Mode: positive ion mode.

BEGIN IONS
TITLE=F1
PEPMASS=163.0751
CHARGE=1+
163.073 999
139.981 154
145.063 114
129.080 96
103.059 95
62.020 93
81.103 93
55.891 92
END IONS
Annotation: The ion is C10H11O2+. A better scan would help confirm this. It comes off at 0.6 min.

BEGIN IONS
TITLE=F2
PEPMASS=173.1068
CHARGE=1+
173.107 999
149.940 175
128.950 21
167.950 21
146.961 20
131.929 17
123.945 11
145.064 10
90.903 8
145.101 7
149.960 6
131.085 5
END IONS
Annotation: Reads as inorganic or metal-containing ion. It comes off at 0.7 min.

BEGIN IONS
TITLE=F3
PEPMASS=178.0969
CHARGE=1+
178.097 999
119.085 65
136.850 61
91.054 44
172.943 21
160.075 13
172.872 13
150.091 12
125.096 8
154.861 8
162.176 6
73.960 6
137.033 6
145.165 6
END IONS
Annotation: Fragments with one fitting formula: 150.091 C9H12NO+, 125.096 C8H13O+, 119.085 C9H11+, 91.054 C7H7+. No confident formula. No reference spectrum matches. It comes off at 0.7 min.

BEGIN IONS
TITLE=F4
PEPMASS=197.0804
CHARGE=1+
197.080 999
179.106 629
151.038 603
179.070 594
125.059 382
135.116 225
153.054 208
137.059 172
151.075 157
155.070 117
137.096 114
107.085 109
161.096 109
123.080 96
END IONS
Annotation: Ion C10H13O4+, likely [M+H]+ of C10H12O4; structure open. It comes off at 0.8 min.
Peak formulas, by exact mass: m/z 107.085 C8H11+ (loss of C2H2O4); m/z 123.080 C8H11O+ (loss of C2H2O3); m/z 125.059 C7H9O2+ (loss of C3H4O2); m/z 137.059 C8H9O2+ (loss of C2H4O2); m/z 151.038 C8H7O3+ (loss of C2H6O); m/z 151.075 C9H11O2+ (loss of CH2O2); m/z 153.054 C8H9O3+ (loss of C2H4O); m/z 155.070 C8H11O3+ (loss of C2H2O); m/z 179.070 C10H11O3+ (loss of H2O); m/z 197.080 C10H13O4+ (precursor)

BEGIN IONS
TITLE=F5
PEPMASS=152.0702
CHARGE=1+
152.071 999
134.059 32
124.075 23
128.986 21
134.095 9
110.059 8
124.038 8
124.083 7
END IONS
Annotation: Losses from the precursor: H2O to 134.059, CO to 124.075, C2H4 to 124.038, C2H2O to 110.059. Fragments with one fitting formula: 124.075 C7H10NO+. No confident formula. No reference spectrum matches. It comes off at 0.8 min.

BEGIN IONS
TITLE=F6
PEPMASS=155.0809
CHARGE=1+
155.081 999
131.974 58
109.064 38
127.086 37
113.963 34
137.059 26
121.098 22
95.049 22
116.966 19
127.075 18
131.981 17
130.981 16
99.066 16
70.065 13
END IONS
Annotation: Ion formula probably C7H11N2O2+. It comes off at 1.0 min.

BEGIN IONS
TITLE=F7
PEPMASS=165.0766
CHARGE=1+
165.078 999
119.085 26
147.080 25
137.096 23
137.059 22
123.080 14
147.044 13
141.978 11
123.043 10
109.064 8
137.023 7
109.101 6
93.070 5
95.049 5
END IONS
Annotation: Fragments with one fitting formula: 137.059 C8H9O2+, 123.080 C8H11O+, 123.043 C7H7O2+, 119.085 C9H11+, 109.064 C7H9O+, 95.049 C6H7O+, 93.070 C7H9+. No confident formula. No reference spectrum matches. It comes off at 1.3 min.

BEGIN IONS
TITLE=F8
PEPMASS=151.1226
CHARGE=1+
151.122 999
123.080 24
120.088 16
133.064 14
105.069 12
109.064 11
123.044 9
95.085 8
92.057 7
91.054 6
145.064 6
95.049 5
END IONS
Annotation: Fragments with one fitting formula: 105.069 C8H9+, 95.085 C7H11+, 91.054 C7H7+. No confident formula. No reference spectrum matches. It comes off at 1.8 min.

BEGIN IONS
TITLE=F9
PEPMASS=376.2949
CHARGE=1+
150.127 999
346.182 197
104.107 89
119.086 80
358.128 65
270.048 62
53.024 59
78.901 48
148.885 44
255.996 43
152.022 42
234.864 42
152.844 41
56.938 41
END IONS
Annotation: Ion C22H38N3O2+, likely [M+H]+ of C22H37N3O2; structure open. A better scan would help confirm this. It comes off at 2.3 min.
Peak formulas, by exact mass: m/z 104.107 C5H14NO+; m/z 119.086 C9H11+; m/z 150.127 C10H16N+

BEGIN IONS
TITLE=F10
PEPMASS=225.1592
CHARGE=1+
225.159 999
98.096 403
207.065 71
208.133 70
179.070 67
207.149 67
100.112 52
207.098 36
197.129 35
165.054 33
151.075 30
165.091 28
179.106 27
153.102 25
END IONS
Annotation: Ion C12H21N2O2+, likely [M+H]+ of C12H20N2O2; structure open. It comes off at 2.8 min.
Peak formulas, by exact mass: m/z 98.096 C6H12N+; m/z 100.112 C6H14N+; m/z 151.075 C9H11O2+ (loss of C3H10N2); m/z 153.102 C8H13N2O+ (loss of C4H8O); m/z 165.091 C10H13O2+ (loss of C2H8N2); m/z 179.106 C11H15O2+ (loss of CH6N2); m/z 197.129 C10H17N2O2+ (loss of C2H4); m/z 207.149 C12H19N2O+ (loss of H2O); m/z 208.133 C12H18NO2+ (loss of NH3); m/z 225.159 C12H21N2O2+ (precursor)

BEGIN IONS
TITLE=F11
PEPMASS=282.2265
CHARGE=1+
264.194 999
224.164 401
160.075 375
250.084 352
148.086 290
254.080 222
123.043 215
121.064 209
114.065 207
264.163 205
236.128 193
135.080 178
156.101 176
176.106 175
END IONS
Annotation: Fragments with one fitting formula: 114.065 C4H8N3O+. No confident formula. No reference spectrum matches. It comes off at 3.5 min.

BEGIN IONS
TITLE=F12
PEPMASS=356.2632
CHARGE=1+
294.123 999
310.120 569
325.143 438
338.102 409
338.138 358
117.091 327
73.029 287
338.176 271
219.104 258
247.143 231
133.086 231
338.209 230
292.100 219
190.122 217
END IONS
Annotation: The ion is C16H38NO7+. This ion alone may not settle the call. It comes off at 4.7 min.

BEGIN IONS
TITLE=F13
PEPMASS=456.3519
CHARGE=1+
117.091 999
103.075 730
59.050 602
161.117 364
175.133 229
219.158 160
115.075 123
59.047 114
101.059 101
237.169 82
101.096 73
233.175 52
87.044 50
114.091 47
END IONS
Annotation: Fragments with one fitting formula: 161.117 C8H17O3+, 117.091 C6H13O2+, 115.075 C6H11O2+, 103.075 C5H11O2+, 101.096 C6H13O+, 101.059 C5H9O2+, 87.044 C4H7O2+. No confident formula. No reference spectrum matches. It comes off at 5.8 min.

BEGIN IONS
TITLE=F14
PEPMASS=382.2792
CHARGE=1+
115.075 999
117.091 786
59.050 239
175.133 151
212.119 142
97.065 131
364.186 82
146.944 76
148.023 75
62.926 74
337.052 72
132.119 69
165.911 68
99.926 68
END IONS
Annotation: Ion formula probably C18H40NO7+. A better scan would help confirm this. It comes off at 5.9 min.
Peak formulas, by exact mass: m/z 97.065 C6H9O+; m/z 115.075 C6H11O2+; m/z 117.091 C6H13O2+; m/z 148.023 C4H6NO5+; m/z 175.133 C9H19O3+

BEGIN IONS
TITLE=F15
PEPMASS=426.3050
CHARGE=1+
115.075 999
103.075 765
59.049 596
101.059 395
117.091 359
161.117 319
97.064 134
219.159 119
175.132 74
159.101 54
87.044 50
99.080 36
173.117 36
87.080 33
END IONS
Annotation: Ion C20H44NO8+, likely [M+NH4]+ of C20H40O8; structure open. It comes off at 6.0 min.
Peak formulas, by exact mass: m/z 59.049 C3H7O+; m/z 87.044 C4H7O2+; m/z 97.064 C6H9O+; m/z 101.059 C5H9O2+; m/z 103.075 C5H11O2+; m/z 115.075 C6H11O2+; m/z 117.091 C6H13O2+; m/z 159.101 C8H15O3+; m/z 161.117 C8H17O3+; m/z 175.132 C9H19O3+; m/z 219.159 C11H23O4+

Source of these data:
Source given for the study: environmental samples
Acquired on: LTQ Orbitrap Elite
Material: sea spray aerosol on filter
Study: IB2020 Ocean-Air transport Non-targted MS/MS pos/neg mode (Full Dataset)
